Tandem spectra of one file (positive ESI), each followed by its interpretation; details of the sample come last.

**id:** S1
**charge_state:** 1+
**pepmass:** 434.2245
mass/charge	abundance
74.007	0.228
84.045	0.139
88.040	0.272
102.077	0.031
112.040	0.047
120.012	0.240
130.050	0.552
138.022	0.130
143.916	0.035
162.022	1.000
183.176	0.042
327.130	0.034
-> Small ions: 130.050 C5H8NO3+, 88.040 C3H6NO2+, 84.045 C4H6NO+. Formula: undetermined. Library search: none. Retention time: 4422 s.

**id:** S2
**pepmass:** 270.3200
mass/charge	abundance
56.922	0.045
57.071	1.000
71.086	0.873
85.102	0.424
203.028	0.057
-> Formula: undetermined. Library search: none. Retention time: 4429 s.

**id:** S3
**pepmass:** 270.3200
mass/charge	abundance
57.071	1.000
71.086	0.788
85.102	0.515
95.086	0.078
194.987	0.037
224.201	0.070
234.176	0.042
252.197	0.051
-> Formula: undetermined. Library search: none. Retention time: 4425 s.

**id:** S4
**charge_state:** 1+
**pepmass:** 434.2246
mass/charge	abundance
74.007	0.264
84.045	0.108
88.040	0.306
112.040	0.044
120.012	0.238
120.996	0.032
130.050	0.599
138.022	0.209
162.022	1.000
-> Small ions: 130.050 C5H8NO3+, 88.040 C3H6NO2+, 84.045 C4H6NO+. Formula: undetermined. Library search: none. Retention time: 4421 s.

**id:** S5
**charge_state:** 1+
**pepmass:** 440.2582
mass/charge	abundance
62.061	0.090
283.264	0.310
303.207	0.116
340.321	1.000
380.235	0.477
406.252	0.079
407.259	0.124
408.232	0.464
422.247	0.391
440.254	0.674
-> Mass differences fit H2O to 422.247, CH4O to 408.232, C2H4O2 to 380.235. Small ions: 62.061 C2H8NO+. Formula: undetermined. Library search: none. Retention time: 4422 s.

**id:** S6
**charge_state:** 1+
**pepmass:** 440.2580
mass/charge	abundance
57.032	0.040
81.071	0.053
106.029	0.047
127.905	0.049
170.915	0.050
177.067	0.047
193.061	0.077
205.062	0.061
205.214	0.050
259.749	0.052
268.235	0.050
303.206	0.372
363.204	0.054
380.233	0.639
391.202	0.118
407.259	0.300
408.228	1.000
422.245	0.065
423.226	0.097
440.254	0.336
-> Tentative formulas, best first: C25H34N3O4+ (71% of fragment height). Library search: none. Retention time: 4415 s.

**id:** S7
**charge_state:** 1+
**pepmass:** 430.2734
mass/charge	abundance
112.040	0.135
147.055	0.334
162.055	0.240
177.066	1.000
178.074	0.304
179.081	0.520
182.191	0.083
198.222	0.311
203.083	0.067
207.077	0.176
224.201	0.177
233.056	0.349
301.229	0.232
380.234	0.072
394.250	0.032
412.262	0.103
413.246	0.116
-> Mass differences fit NH3 to 413.246, H2O to 412.262, C5H7NO3 to 301.229. Tentative composition C24H36N3O4+. Retention time: 4411 s.

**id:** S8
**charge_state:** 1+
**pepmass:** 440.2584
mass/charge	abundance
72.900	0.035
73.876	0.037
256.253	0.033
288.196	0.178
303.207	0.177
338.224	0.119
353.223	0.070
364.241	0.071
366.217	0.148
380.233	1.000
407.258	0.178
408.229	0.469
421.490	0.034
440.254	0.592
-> Mass differences fit CH4O to 408.229. Tentative composition C25H34N3O4+. This scan alone may not settle the call. Retention time: 4438 s.

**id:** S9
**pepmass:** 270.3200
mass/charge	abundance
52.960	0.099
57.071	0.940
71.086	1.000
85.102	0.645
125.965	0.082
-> Small ions: 57.071 C4H9+. Formula: undetermined. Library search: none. Retention time: 4430 s.

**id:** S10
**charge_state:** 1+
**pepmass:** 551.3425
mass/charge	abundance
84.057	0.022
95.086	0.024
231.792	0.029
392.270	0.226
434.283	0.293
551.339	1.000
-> Small ions: 95.086 C7H11+. Tentative formulas, best first: C34H47O6+ (89% of fragment height). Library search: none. Retention time: 4413 s.

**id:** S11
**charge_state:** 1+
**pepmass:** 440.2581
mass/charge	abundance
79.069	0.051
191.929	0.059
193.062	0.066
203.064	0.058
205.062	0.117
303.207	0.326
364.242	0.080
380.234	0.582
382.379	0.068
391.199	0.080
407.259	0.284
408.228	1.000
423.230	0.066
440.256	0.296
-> Mass differences fit C2H4O2 to 380.234. Tentative formulas, best first: C25H34N3O4+ (76% of fragment height). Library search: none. Retention time: 4413 s.

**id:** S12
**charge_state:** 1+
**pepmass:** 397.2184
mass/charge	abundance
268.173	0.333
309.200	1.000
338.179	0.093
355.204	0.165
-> Mass differences fit C5H7NO3 to 268.173. Tentative formulas, best first: C20H33N2O4S+ (65% of fragment height). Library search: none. Retention time: 4407 s.

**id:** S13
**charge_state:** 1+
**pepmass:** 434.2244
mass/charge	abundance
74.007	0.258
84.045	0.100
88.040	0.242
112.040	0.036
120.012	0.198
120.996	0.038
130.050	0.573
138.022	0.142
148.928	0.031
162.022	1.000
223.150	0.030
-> Small ions: 130.050 C5H8NO3+, 88.040 C3H6NO2+, 84.045 C4H6NO+. Formula: undetermined. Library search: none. Retention time: 4416 s.

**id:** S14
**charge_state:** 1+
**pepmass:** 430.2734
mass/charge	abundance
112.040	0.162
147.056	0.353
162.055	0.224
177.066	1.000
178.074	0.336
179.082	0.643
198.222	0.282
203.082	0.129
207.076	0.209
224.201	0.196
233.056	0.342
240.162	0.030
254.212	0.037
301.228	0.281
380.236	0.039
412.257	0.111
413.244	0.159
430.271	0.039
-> Mass differences fit NH3 to 413.244, C5H7NO3 to 301.228. Tentative composition C24H36N3O4+. Retention time: 4413 s.

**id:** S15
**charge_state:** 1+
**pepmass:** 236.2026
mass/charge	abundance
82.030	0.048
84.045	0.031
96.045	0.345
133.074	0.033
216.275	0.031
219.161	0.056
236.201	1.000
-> Ion C15H26NO+, likely [M+H]+ of C15H25NO; structure open. Retention time: 4416 s.

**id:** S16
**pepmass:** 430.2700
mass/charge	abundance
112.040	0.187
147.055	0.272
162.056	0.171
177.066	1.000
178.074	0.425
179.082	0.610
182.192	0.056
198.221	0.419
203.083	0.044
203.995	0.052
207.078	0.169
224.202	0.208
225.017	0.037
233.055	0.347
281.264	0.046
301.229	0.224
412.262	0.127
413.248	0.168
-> Tentative composition C24H36N3O4+. Retention time: 4409 s.

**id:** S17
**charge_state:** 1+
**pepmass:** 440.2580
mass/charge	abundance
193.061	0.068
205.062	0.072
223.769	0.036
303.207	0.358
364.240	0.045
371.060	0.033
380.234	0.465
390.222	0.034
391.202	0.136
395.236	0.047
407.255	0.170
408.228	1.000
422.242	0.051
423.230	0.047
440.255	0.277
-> Mass differences fit C2H4O2 to 380.234. Tentative formulas, best first: C25H34N3O4+ (76% of fragment height). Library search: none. Retention time: 4416 s.

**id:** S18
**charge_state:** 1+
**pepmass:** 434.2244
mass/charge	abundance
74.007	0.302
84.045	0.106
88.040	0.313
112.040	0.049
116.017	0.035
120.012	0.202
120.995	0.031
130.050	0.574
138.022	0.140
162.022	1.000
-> Small ions: 130.050 C5H8NO3+, 88.040 C3H6NO2+, 84.045 C4H6NO+. Formula: undetermined. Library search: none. Retention time: 4418 s.

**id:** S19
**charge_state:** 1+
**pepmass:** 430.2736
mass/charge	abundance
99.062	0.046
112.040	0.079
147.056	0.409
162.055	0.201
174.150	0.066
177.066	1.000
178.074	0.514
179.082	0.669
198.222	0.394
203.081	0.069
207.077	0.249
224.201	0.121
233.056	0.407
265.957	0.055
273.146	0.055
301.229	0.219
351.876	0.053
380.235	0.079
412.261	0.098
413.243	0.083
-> Mass differences fit C5H7NO3 to 301.229. Tentative composition C24H36N3O4+. Retention time: 4414 s.

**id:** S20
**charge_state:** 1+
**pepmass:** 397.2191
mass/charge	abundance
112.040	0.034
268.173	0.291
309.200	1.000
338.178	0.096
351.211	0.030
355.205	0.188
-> Tentative formulas, best first: C20H33N2O4S+ (100% of fragment height). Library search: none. Retention time: 4405 s.

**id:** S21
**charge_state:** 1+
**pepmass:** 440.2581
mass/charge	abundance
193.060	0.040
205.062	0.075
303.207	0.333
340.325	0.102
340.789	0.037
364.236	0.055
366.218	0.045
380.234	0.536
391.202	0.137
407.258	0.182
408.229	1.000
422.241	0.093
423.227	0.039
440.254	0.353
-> Mass differences fit CH4O to 408.229, C2H4O2 to 380.234. Tentative formulas, best first: C25H34N3O4+ (81% of fragment height). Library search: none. Retention time: 4418 s.

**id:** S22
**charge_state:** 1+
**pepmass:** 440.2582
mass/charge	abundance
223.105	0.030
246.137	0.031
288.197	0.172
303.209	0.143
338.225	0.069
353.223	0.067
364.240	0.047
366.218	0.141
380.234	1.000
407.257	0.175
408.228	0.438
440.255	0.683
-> Tentative formulas, best first: C25H34N3O4+ (96% of fragment height). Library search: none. Retention time: 4436 s.

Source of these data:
Source: Streptomyces coelicolor
Acquired on: Diones UltiMate 3000
Preparation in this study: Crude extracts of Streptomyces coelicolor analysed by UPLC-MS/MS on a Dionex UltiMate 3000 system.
Dataset: Streptomyces data August 2019
MassIVE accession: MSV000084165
